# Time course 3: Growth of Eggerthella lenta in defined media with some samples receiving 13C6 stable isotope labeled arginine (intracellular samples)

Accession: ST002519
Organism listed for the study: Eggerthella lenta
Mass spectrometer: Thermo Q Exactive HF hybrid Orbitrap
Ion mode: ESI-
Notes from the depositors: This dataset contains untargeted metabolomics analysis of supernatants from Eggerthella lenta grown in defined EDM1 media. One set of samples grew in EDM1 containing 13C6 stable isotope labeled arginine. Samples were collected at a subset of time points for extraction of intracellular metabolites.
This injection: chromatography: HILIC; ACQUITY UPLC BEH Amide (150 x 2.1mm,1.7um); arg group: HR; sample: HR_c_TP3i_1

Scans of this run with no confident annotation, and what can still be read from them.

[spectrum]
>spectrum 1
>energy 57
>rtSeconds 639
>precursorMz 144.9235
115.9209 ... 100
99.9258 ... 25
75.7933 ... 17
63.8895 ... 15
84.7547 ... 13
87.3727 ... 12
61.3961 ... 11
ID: Likely inorganic or metal-containing ion. This scan alone may not settle the call.

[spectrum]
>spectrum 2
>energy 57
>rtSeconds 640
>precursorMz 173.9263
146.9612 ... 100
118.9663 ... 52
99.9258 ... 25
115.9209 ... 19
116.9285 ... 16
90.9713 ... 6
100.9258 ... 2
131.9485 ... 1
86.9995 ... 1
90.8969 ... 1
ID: Likely inorganic or metal-containing ion.

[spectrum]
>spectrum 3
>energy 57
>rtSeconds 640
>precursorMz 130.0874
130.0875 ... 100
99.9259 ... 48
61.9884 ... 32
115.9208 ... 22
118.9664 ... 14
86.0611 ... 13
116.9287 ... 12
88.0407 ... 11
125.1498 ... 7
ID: Best ion formula, uncertain: C6H12NO2-. Some main peaks are unassigned, so the spectrum may be mixed.

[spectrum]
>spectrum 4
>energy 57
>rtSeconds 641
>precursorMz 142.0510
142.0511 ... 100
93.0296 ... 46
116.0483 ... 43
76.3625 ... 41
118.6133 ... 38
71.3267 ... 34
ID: Best ion formula, uncertain: C6H8NO3-. This scan alone may not settle the call. Some main peaks are unassigned, so the spectrum may be mixed.

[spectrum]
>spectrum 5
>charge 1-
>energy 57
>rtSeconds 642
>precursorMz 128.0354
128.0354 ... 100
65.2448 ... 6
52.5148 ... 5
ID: Composition C5H6NO3-; not identified further. This scan alone may not settle the call.

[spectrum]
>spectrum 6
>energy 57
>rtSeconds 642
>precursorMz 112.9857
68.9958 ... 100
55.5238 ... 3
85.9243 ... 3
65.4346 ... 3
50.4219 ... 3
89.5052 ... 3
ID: [M-H]- of C2HF3O2, probably Trifluoroacetic acid, O=C(O)C(F)(F)F. Class: Carboxylic acids and derivatives. This scan alone may not settle the call.
Chance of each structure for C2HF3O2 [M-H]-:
Trifluoroacetic acid, O=C(O)C(F)(F)F: 0.77
not listed: 0.23
Annotated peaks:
68.9958 = CF3- (CO2 lost)

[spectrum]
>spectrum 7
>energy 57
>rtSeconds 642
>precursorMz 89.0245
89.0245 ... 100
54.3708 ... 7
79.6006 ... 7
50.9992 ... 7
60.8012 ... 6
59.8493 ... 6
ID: Best ion formula, uncertain: C3H5O3-. This scan alone may not settle the call.

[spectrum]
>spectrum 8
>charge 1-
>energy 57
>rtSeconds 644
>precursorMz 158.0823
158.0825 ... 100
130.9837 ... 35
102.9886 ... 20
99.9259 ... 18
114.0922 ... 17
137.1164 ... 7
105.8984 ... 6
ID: Ion C7H12NO3-, likely [M-H]- of C7H13NO3; structure open.

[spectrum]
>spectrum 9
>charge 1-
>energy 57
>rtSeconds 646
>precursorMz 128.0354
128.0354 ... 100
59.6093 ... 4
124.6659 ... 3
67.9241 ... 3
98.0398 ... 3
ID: Composition C5H6NO3-; not identified further. This scan alone may not settle the call.

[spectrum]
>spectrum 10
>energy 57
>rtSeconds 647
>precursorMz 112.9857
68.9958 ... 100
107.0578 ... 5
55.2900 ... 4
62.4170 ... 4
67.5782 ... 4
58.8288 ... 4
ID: [M-H]- of C2HF3O2, probably Trifluoroacetic acid, O=C(O)C(F)(F)F. This scan alone may not settle the call.
Chance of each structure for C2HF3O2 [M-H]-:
Trifluoroacetic acid, O=C(O)C(F)(F)F: 0.76
not listed: 0.24
Annotated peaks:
68.9958 = CF3- (CO2 lost)

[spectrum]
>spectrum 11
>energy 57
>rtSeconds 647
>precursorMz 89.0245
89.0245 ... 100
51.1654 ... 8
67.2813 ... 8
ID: Composition C3H5O3-; not identified further. This scan alone may not settle the call.

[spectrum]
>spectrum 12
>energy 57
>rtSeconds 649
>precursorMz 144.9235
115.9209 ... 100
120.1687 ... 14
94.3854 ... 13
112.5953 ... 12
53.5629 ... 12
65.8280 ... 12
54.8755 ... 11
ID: Likely inorganic or metal-containing ion. This scan alone may not settle the call.

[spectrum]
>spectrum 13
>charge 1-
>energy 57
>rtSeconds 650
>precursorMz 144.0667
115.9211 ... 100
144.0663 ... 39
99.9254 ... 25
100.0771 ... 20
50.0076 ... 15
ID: Best ion formula, uncertain: C6H10NO3-.

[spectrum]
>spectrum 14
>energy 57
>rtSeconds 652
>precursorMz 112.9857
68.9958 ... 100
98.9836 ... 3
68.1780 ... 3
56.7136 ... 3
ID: Ion C2F3O2-, likely [M-H]- of C2HF3O2; structure open.
Chance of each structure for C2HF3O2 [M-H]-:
Trifluoroacetic acid, O=C(O)C(F)(F)F: 0.42
not listed: 0.58
Annotated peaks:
68.9958 = CF3- (CO2 lost)

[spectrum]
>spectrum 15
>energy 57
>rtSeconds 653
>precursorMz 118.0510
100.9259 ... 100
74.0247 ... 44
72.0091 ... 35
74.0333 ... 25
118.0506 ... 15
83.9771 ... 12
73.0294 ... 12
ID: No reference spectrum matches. No confident formula. Neutral losses: CH3NO to 73.0294, C2H6O to 72.0091.

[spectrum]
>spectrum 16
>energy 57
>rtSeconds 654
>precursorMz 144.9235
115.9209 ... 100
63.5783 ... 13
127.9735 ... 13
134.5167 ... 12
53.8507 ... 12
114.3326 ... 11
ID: Likely inorganic or metal-containing ion. This scan alone may not settle the call.
